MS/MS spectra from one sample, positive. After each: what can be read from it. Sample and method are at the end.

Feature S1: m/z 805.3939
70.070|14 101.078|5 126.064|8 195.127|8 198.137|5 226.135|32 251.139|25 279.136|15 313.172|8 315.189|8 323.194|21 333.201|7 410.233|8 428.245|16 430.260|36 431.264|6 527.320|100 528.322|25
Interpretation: Ion C37H57N8O10S+, likely [M+H]+ of C37H56N8O10S; structure open. A better scan would help confirm this. (p = 0.82). Eluted at 4.3 min.
Fragment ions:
195.127 = C6H19N4OS+
226.135 = C14H16N3+
279.136 = C15H15N6+
323.194 = C13H23N8O2+
333.201 = C15H29N2O6+
Possible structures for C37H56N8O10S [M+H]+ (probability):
CSCCC(N)C(=O)NC(Cc1ccccc1)C(=O)N1CCCC1C(=O)N1CCCC1C(=O)NC(CCC(N)=O)C(=O)NC(CO)C(=O)NC(C(=O)O)C(C)C (in silico): 0.15
something else: 0.85

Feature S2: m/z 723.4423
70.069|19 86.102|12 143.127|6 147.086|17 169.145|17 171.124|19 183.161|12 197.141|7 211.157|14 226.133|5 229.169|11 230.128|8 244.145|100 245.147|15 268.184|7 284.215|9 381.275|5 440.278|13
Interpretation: Ion C34H59N8O9+, likely [M+H]+ of C34H58N8O9; structure open. A better scan would help confirm this. (p = 0.82). Eluted at 4.5 min.
Fragment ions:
169.145 = C8H17N4+
171.124 = C7H15N4O+
183.161 = C9H19N4+
226.133 = C14H16N3+
229.169 = C15H21N2+
230.128 = C13H16N3O+
244.145 = C14H18N3O+
440.278 = C27H38NO4+

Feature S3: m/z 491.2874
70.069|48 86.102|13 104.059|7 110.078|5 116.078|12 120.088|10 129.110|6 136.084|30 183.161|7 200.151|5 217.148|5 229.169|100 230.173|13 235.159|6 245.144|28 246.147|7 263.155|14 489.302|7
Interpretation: Ion C25H39N4O6+, likely [M+H]+ of C25H38N4O6; structure open. A better scan would help confirm this. (p = 0.90). Eluted at 4.1 min.
Fragment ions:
183.161 = C9H19N4+
229.169 = C15H21N2+
263.155 = C18H19N2+
Possible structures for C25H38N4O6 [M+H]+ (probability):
tyrosyl-l-valyl-l-prolyl-l-leucine, CC(C)CC(NC(=O)C1CCCN1C(=O)C(NC(=O)C(N)Cc1ccc(O)cc1)C(C)C)C(=O)O: 0.13
CCC(C)C(NC(=O)C1CCCN1C(=O)C(NC(=O)C(N)Cc1ccc(O)cc1)C(C)C)C(=O)O (in silico): 0.04
something else: 0.83

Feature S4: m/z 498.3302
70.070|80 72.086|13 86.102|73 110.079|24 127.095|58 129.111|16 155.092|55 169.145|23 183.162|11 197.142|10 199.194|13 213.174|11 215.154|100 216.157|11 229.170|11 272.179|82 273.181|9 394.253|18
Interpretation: Composition C24H44N5O6+; not identified further. A better scan would help confirm this. Eluted at 4.2 min.

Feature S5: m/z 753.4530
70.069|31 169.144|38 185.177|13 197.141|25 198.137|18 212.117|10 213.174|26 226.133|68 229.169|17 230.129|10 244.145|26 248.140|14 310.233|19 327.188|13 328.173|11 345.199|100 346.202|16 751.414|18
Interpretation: Ion C35H61N8O10+, likely [M+H]+ of C35H60N8O10; structure open. Class: Polypeptides. A better scan would help confirm this. (p = 0.85). Eluted at 4.2 min.
Fragment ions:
169.144 = C8H17N4+
226.133 = C14H16N3+
229.169 = C15H21N2+
230.129 = C13H16N3O+
244.145 = C14H18N3O+
248.140 = C15H20O3+•
310.233 = C13H32N3O5+
328.173 = C12H22N7O4+
345.199 = C12H25N8O4+

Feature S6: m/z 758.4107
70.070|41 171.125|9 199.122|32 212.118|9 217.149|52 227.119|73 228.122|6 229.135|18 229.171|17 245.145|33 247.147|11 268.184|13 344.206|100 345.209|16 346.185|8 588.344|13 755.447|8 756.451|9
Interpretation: Best ion formula, uncertain: C37H56N7O10+. A better scan would help confirm this. Eluted at 4.3 min.

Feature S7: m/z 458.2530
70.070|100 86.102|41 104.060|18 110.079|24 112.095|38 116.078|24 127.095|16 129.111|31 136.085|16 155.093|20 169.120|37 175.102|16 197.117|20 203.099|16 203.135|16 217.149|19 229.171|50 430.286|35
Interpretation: Composition C22H32N7O4+; not identified further. A better scan would help confirm this. Eluted at 4.2 min.

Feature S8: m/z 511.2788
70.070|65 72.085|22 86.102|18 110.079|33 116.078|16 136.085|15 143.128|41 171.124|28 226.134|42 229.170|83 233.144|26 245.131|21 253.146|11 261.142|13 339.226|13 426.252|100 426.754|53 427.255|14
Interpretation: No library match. No confident formula. Low-mass fragments fit 171.124 C7H15N4O+. Eluted at 4.4 min.

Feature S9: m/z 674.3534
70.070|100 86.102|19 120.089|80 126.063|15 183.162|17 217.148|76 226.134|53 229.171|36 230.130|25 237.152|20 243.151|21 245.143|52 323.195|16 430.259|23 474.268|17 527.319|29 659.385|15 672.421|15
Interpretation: Best ion formula, uncertain: C32H48N7O9+. A better scan would help confirm this. Eluted at 4.3 min.

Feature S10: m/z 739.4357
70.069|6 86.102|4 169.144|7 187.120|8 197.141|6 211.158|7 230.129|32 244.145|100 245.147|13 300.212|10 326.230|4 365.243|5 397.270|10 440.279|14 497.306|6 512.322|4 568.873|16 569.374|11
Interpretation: Ion C34H59N8O10+, likely [M+H]+ of C34H58N8O10; structure open. A better scan would help confirm this. (p = 0.81). Eluted at 4.5 min.
Fragment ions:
169.144 = C8H17N4+
187.120 = C7H15N4O2+
230.129 = C13H16N3O+
244.145 = C14H18N3O+
365.243 = C20H33N2O4+
440.279 = C27H38NO4+
569.374 = C25H53N4O10+

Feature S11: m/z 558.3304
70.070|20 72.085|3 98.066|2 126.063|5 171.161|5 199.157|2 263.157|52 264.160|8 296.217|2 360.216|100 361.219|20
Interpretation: [M+H]+ of C29H43N5O6; probably CC(C)C(N)C(=O)NC(C(=O)N1CCCC1C(=O)N1CCCC1C(=O)NC(Cc1ccccc1)C(=O)O)C(C)C or a near isomer. A better scan would help confirm this. (p = 0.74). Eluted at 4.4 min.
Fragment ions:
171.161 = C8H19N4+
Possible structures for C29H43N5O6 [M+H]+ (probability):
CC(C)C(N)C(=O)NC(C(=O)N1CCCC1C(=O)N1CCCC1C(=O)NC(Cc1ccccc1)C(=O)O)C(C)C: 0.74
something else: 0.26

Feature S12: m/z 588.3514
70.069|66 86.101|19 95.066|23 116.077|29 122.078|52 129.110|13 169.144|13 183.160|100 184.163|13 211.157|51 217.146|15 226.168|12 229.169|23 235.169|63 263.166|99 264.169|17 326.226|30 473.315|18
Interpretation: Best ion formula, uncertain: C29H46N7O6+. A better scan would help confirm this. Eluted at 4.1 min.

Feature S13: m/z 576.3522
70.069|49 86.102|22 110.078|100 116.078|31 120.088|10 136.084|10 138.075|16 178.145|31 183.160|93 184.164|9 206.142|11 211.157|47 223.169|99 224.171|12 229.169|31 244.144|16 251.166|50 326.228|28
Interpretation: Ion C28H46N7O6+, likely [M+H]+ of C28H45N7O6; structure open. Class: Polypeptides. A better scan would help confirm this. (p = 0.85). Eluted at 4.1 min.
Fragment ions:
183.160 = C9H19N4+
206.142 = C12H18N2O+•
223.169 = C14H23O2+
229.169 = C15H21N2+
244.144 = C14H18N3O+
251.166 = C18H21N+•
326.228 = C13H32N3O6+
Possible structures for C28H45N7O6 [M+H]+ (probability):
CC(C)CC(NC(=O)C1CCCN1C(=O)C(CC(C)C)NC(=O)C(N)Cc1cnc[nH]1)C(=O)N1CCCC1C(=O)O: 0.30
CC(C)CC(N)C(=O)NC(Cc1cnc[nH]1)C(=O)N1CCCC1C(=O)NC(CC(C)C)C(=O)N1CCCC1C(=O)O (in silico): 0.04
something else: 0.66

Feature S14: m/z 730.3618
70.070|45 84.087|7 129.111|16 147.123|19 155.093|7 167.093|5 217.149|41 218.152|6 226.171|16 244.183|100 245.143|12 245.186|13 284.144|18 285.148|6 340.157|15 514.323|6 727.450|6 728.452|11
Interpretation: Ion C35H52N7O8S+, likely [M+H]+ of C35H51N7O8S; structure open. A better scan would help confirm this. (p = 0.86). Eluted at 4.3 min.
Fragment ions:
147.123 = C5H15N4O+
155.093 = C6H11N4O+
167.093 = C7H11N4O+
217.149 = C9H21N4S+
226.171 = C17H22+•
244.183 = C17H24O+•
245.143 = C10H21N4OS+

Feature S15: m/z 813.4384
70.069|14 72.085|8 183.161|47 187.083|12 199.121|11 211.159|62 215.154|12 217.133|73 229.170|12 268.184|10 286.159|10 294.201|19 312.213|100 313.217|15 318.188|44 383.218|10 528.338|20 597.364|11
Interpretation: Ion C36H61N8O13+, likely [M+H]+ of C36H60N8O13; structure open. A better scan would help confirm this. (p = 0.87). Eluted at 4.4 min.
Fragment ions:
215.154 = C14H19N2+
217.133 = C13H17N2O+
229.170 = C15H21N2+
286.159 = C21H20N+
312.213 = C12H30N3O6+
318.188 = C11H24N7O4+

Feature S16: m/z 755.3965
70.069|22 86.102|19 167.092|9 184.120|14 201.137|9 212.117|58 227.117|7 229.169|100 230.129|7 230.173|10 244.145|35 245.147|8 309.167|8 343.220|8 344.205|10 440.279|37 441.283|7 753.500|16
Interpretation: Ion C33H55N8O12+, likely [M+H]+ of C33H54N8O12; structure open. A better scan would help confirm this. (p = 0.86). Eluted at 4.5 min.
Fragment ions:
167.092 = C7H11N4O+
184.120 = C7H14N5O+
227.117 = C14H15N2O+
229.169 = C15H21N2+
230.129 = C13H16N3O+
244.145 = C14H18N3O+
309.167 = C13H21N6O3+
343.220 = C13H27N8O3+
344.205 = C13H26N7O4+
440.279 = C27H38NO4+

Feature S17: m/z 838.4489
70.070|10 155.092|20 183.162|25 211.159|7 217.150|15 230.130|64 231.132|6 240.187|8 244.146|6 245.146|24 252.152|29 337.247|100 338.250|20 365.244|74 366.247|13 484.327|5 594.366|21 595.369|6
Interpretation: Ion C41H60N9O10+, likely [M+H]+ of C41H59N9O10; structure open. A better scan would help confirm this. (p = 0.87). Eluted at 4.3 min.
Fragment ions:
155.092 = C6H11N4O+
230.130 = C13H16N3O+
Possible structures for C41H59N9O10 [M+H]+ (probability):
CCC(C)C(NC(=O)C1CCCN1C(=O)CNC(=O)C1CCCN1C(=O)C(Cc1ccccc1)NC(=O)C1CCCN1)C(=O)N1CCCC1C(=O)NC(CC(N)=O)C(=O)O: 0.42
CC(C)CC(NC(=O)C1CCCN1C(=O)CNC(=O)C1CCCN1C(=O)C(Cc1ccccc1)NC(=O)C1CCCN1)C(=O)N1CCCC1C(=O)NC(CC(N)=O)C(=O)O (in silico): 0.04
something else: 0.54

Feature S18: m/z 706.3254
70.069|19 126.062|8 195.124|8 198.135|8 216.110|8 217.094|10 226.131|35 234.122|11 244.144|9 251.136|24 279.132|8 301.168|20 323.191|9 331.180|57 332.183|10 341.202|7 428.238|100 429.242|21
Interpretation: Ion C32H48N7O9S+, likely [M+H]+ of C32H47N7O9S; structure open. Class: Polypeptides. A better scan would help confirm this. (p = 0.89). Eluted at 4.0 min.
Fragment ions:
195.124 = C9H15N4O+
198.135 = C8H16N5O+
226.131 = C11H18N2O3+•
234.122 = C10H14N6O+•
244.144 = C14H18N3O+
251.136 = C8H19N4O5+
301.168 = C13H25N4O2S+
323.191 = C16H27N4OS+
428.238 = C20H34N3O7+
Possible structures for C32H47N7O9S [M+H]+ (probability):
CSCCC(N)C(=O)NC(Cc1ccccc1)C(=O)N1CCCC1C(=O)N1CCCC1C(=O)NC(CCC(N)=O)C(=O)NC(CO)C(=O)O (in silico): 0.15
something else: 0.85

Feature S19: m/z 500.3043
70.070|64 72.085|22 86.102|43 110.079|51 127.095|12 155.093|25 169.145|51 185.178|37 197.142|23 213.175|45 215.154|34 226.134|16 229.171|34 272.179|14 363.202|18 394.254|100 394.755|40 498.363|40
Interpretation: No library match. No confident formula. Low-mass fragments fit 169.145 C8H17N4+, 155.093 C6H11N4O+. Eluted at 4.3 min.

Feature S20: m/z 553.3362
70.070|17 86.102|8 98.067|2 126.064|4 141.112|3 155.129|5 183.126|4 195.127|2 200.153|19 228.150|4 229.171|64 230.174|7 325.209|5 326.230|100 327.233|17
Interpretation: Ion C26H45N6O7+, likely [M+H]+ of C26H44N6O7; structure open. A better scan would help confirm this. (p = 0.90). Eluted at 4.3 min.
Fragment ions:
155.129 = C7H15N4+
229.171 = C15H21N2+
326.230 = C16H30N4O3+•

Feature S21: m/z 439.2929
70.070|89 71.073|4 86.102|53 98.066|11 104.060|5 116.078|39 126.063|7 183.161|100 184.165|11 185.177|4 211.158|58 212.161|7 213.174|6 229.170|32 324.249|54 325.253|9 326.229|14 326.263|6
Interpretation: Composition C22H39N4O5+; not identified further. A better scan would help confirm this. Eluted at 4.4 min.

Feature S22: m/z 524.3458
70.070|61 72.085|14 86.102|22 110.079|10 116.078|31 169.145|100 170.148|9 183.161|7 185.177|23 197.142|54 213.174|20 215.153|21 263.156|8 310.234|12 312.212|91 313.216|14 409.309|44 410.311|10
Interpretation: Tentatively CC(C)CC(NC(=O)C(N)C(C)C)C(=O)N1CCCC1C(=O)NC(C(=O)N1CCCC1C(=O)O)C(C)C or a related isomer (C26H45N5O6, [M+H]+). Class: Polypeptides. A better scan would help confirm this. (p = 0.55). Eluted at 4.4 min.
Fragment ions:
169.145 = C8H17N4+
183.161 = C9H19N4+
215.153 = C14H19N2+
310.234 = C13H32N3O5+
312.212 = C12H30N3O6+
Possible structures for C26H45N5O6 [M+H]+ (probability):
CC(C)CC(NC(=O)C(N)C(C)C)C(=O)N1CCCC1C(=O)NC(C(=O)N1CCCC1C(=O)O)C(C)C: 0.55
CCC(C)C(NC(=O)C(N)C(C)C)C(=O)N1CCCC1C(=O)NC(C(=O)N1CCCC1C(=O)O)C(C)C (in silico): 0.03
something else: 0.42

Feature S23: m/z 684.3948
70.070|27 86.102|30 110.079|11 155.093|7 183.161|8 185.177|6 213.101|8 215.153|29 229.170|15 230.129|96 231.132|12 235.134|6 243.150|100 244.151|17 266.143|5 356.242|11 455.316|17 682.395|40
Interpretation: Best ion formula, uncertain: C31H54N7O10+. A better scan would help confirm this. Eluted at 4.4 min.

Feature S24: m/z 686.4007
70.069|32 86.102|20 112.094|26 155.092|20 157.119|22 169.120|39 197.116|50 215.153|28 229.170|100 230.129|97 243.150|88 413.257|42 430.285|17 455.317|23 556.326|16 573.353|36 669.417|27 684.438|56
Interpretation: Ion C33H52N9O7+, likely [M+H]+ of C33H51N9O7; structure open. A better scan would help confirm this. (p = 0.83). Eluted at 4.2 min.
Fragment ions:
169.120 = C6H13N6+
197.116 = C11H17O3+
229.170 = C15H21N2+
230.129 = C13H16N3O+
243.150 = C15H19N2O+
430.285 = C28H36N3O+
Possible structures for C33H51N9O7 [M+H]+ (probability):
CCC(C)C(NC(=O)C1CCCN1C(=O)C(Cc1ccccc1)NC(=O)C1CCCN1C(=O)CNC(=O)C(N)CCCNC(=N)N)C(=O)O: 0.38
something else: 0.62

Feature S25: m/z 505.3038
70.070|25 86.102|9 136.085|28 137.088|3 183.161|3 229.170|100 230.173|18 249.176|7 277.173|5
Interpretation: Tentatively CCC(C)C(NC(=O)C1CCCN1C(=O)C(NC(=O)C(N)Cc1ccc(O)cc1)C(C)CC)C(=O)O or a related isomer (C26H40N4O6, [M+H]+). A better scan would help confirm this. (p = 0.52). Eluted at 4.4 min.
Fragment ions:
229.170 = C15H21N2+

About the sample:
Organism: Burkholderia
Acquired on: impact
Extract: solid-phase extraction
Medium: LB
Strain: Burkholderia cenocepacia J2315
Genotype: hmgA variant
Study: Burkholderia trimethoprim LB
